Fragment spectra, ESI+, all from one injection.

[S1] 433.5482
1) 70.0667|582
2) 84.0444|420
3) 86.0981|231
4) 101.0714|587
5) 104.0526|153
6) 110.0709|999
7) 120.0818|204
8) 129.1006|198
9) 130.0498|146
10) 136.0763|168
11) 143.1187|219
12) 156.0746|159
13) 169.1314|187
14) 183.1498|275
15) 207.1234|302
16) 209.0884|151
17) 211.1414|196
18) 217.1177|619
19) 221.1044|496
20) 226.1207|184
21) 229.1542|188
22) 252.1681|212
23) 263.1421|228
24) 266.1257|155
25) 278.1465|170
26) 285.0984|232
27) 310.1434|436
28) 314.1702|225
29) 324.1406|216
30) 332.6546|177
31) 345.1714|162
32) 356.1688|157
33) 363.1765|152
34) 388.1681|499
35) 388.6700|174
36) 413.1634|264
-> By mass alone: 143.1187 C7H15N2O+, 136.0763 C8H10NO+, 130.0498 C5H8NO3+, 120.0818 C8H10N+, 101.0714 C4H9N2O+, 84.0444 C4H6NO+. It comes off at 2.5 min.

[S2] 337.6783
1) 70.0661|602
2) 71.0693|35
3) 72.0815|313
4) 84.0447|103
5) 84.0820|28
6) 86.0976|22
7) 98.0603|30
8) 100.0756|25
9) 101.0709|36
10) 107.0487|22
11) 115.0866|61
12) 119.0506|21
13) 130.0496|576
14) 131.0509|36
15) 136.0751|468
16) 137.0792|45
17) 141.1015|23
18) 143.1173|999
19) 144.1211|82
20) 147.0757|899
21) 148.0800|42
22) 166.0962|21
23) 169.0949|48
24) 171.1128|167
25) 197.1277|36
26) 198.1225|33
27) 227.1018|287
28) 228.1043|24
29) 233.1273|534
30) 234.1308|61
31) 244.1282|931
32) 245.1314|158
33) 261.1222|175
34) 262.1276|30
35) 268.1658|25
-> By mass alone: 130.0496 C5H8NO3+, 115.0866 C5H11N2O+, 84.0447 C4H6NO+, 72.0815 C4H10N+, 70.0661 C4H8N+. It comes off at 2.5 min.

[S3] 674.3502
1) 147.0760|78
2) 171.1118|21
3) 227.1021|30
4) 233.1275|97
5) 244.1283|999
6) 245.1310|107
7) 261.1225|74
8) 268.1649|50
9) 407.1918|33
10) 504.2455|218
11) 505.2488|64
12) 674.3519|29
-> Tentatively CC(N)C(=O)NC(C(=O)N1CCCC1C(=O)NC(Cc1ccc(O)cc1)C(=O)N1CCCC1C(=O)NC(CCC(N)=O)C(=O)O)C(C)C or a related isomer (C32H47N7O9, [M+H]+). Confidence 0.51. It comes off at 2.5 min.
Annotated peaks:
147.0760 = C5H11N2O3+
233.1275 = C13H17N2O2+
261.1225 = C14H17N2O3+
268.1649 = C13H22N3O3+
674.3519 = C32H48N7O9+ (precursor)
Chance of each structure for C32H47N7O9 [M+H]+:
CC(N)C(=O)NC(C(=O)N1CCCC1C(=O)NC(Cc1ccc(O)cc1)C(=O)N1CCCC1C(=O)NC(CCC(N)=O)C(=O)O)C(C)C: 0.51
other: 0.49

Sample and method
MS platform: impact
Run details: setting: static 24-well plate, 37 C; run type: medium control; time: 72 h; medium: LB
Data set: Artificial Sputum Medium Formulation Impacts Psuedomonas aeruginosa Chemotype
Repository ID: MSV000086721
